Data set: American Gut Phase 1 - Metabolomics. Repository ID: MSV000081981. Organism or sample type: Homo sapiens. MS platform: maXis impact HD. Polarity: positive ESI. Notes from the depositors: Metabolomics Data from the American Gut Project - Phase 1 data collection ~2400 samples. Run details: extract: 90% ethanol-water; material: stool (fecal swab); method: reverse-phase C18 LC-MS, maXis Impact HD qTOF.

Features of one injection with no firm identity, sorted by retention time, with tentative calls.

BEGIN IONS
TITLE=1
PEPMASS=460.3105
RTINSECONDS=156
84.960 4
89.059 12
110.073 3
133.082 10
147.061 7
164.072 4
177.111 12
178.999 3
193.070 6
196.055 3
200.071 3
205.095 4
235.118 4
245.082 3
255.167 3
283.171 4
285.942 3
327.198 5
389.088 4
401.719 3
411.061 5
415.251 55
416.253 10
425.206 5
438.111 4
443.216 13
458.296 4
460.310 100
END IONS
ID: Mass differences fit C2H7N to 415.251. By mass alone: 89.059 C4H9O2+. Often a marker: 89.059 (polyethylene glycol unit); isomers are possible.

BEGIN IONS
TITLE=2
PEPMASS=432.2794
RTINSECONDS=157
89.057 21
133.083 28
177.110 16
221.136 6
265.162 2
327.200 3
371.227 3
415.253 100 C18H39O10+
416.257 18
417.259 3
432.279 38 C18H42NO10+ (precursor)
END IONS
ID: Tentatively Nonaethylene glycol, OCCOCCOCCOCCOCCOCCOCCOCCOCCO (C18H38O10, [M+NH4]+). This ion alone may not settle the call. (p = 0.56)

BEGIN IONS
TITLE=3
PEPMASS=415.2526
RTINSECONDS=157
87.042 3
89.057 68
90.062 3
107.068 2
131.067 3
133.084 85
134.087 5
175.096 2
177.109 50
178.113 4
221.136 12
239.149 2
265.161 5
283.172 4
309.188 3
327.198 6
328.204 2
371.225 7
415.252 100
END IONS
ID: The ion is C18H39O10+. This scan alone may not settle the call. Some main peaks are unassigned, so the spectrum may be mixed.

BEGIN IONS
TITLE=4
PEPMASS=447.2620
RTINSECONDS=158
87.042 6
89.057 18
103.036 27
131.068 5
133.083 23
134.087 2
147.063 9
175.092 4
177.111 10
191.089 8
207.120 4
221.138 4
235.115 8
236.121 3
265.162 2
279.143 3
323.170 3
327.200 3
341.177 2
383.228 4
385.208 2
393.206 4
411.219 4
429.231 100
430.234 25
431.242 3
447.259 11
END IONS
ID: Formula candidates: C20H39N4O5S+ 0.17.

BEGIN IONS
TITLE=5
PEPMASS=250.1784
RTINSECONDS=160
81.034 11 C5H5O+
85.025 10
105.047 11
143.002 9
143.968 8
151.121 6
179.013 6
182.986 6
189.055 6
207.056 6
209.032 5
215.076 11
217.048 8
219.055 6
227.109 7
232.170 100 C15H22NO+
233.142 5
237.016 9
238.097 10
239.030 6
250.179 69 C15H24NO2+ (precursor)
END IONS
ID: Tentative composition C15H24NO2+. This scan alone may not settle the call. (p = 0.90)

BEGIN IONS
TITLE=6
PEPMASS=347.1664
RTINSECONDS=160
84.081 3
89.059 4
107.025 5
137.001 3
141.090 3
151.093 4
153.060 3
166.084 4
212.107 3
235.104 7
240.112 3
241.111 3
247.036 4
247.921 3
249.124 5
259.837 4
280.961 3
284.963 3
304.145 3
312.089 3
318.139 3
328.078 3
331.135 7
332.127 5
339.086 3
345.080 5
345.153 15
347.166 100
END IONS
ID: By mass alone: 89.059 C4H9O2+, 84.081 C5H10N+. Often a marker: 89.059 (polyethylene glycol unit), 84.081 (lysine or pipecolate immonium); isomers are possible.

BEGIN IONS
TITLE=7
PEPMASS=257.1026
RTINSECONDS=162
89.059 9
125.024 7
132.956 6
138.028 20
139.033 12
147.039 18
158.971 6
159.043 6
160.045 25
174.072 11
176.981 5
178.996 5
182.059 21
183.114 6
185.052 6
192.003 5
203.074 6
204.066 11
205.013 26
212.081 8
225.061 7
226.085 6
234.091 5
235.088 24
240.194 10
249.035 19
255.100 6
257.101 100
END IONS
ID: Mass differences fit CH3NO to 212.081. By mass alone: 125.024 C6H5O3+, 89.059 C4H9O2+. Often a marker: 89.059 (polyethylene glycol unit); isomers are possible.

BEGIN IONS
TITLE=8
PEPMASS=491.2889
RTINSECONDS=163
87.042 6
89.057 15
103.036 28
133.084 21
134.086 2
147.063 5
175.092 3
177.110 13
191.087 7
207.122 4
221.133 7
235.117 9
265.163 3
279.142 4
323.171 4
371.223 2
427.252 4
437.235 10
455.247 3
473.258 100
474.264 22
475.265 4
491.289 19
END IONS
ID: Tentative composition C28H44O5P+. This spectrum alone may not be enough to confirm it. Some main peaks are unassigned, so the spectrum may be mixed.

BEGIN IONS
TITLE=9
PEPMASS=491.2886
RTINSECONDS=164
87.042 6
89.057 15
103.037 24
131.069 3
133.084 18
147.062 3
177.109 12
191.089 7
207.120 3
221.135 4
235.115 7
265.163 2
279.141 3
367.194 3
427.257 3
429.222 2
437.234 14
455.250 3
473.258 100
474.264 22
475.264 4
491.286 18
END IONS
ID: Tentative composition C28H44O5P+. This spectrum alone may not be enough to confirm it. Some main peaks are unassigned, so the spectrum may be mixed.

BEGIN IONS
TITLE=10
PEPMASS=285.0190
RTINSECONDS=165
92.048 12
93.034 2
93.050 3
108.042 35
130.016 5 C4H5ClN3+
137.130 4
148.904 3
156.009 100
157.008 6
158.003 4
160.109 3
181.147 3
183.114 4
184.078 3
194.090 3
225.073 5
229.016 3
240.126 3
240.161 3
241.113 2
241.155 3
251.161 4
258.926 3
262.073 3
266.107 3
267.128 2
283.079 3
285.019 52 C10H10ClN4O2S+ (precursor)
END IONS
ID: Likely Sulfaclozine, Nc1ccc(S(=O)(=O)Nc2cncc(Cl)n2)cc1 or a close isomer (C10H9ClN4O2S, [M+H]+). Class: Benzene and substituted derivatives. This scan alone may not settle the call. (p = 0.82).
Possible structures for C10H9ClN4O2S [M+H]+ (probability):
0.30 Sulfachloropyridazine, Nc1ccc(S(=O)(=O)Nc2ccc(Cl)nn2)cc1
0.30 Sulfaclozine, Nc1ccc(S(=O)(=O)Nc2cncc(Cl)n2)cc1
0.04 sulfachlorpyrazine, Nc1ccc(S(=O)(=O)Nc2cnc(Cl)cn2)cc1
0.36 something else

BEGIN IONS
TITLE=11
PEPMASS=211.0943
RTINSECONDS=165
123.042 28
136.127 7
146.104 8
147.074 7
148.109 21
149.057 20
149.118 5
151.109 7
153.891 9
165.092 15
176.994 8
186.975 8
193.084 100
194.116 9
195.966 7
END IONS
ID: Tentative composition C9H16NaO4+. This spectrum alone may not be enough to confirm it.

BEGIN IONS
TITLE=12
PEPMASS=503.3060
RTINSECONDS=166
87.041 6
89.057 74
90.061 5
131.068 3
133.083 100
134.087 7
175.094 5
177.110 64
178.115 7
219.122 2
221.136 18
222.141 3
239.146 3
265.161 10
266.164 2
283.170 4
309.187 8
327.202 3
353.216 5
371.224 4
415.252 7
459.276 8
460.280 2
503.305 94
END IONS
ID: The ion is C22H47O12+. This scan alone may not settle the call. Some main peaks are unassigned, so the spectrum may be mixed.

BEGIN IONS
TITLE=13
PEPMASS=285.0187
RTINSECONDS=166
92.043 10
93.051 4
108.042 22 C4H4N4+•
156.009 100
157.016 8 C6H6ClN2O+
230.120 2
285.020 56 C10H10ClN4O2S+ (precursor)
END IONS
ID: Tentatively Sulfaclozine, Nc1ccc(S(=O)(=O)Nc2cncc(Cl)n2)cc1 or a related isomer (C10H9ClN4O2S, [M+H]+). Class: Benzene and substituted derivatives. This scan alone may not settle the call. (p = 0.56).
Possible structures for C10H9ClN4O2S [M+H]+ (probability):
0.30 Sulfachloropyridazine, Nc1ccc(S(=O)(=O)Nc2ccc(Cl)nn2)cc1
0.30 Sulfaclozine, Nc1ccc(S(=O)(=O)Nc2cncc(Cl)n2)cc1
0.05 sulfachlorpyrazine, Nc1ccc(S(=O)(=O)Nc2cnc(Cl)cn2)cc1
0.35 something else

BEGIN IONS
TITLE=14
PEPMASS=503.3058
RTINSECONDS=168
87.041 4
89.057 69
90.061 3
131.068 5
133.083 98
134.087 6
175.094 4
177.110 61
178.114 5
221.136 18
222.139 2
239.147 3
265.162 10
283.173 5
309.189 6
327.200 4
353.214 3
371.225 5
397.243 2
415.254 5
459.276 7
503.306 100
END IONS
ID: The ion is C22H47O12+. This scan alone may not settle the call. Some main peaks are unassigned, so the spectrum may be mixed.

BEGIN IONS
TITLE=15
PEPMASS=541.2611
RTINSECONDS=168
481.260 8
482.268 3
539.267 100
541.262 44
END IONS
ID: Tentative composition C22H46KO12+. This ion alone may not settle the call. Some main peaks are unassigned, so the spectrum may be mixed.

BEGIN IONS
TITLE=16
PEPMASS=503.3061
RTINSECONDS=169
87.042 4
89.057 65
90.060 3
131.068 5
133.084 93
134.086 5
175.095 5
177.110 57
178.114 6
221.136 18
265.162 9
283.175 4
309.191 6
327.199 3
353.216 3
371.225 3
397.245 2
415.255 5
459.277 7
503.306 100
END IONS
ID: The ion is C22H47O12+. This scan alone may not settle the call. Some main peaks are unassigned, so the spectrum may be mixed.

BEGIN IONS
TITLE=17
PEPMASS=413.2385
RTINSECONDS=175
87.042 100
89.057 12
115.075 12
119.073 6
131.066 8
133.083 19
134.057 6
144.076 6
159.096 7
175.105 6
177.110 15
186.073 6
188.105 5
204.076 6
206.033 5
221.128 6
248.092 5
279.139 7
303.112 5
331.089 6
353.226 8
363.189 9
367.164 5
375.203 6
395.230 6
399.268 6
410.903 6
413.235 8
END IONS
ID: The ion is C18H37O10+. Some main peaks are unassigned, so the spectrum may be mixed.

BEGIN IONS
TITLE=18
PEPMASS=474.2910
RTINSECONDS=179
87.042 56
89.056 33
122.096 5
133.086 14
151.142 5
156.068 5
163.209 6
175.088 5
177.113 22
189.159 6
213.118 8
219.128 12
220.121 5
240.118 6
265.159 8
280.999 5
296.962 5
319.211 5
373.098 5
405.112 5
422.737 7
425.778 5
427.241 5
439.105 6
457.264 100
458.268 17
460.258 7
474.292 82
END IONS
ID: The ion is C20H44NO11+. This scan alone may not settle the call.

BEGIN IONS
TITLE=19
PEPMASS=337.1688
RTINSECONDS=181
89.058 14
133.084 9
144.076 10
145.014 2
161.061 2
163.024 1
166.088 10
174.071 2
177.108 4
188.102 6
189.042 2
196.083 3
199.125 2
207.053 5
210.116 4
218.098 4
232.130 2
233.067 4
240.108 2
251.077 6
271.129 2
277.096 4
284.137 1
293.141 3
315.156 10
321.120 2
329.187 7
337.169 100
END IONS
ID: By mass alone: 144.076 C5H10N3O2+.
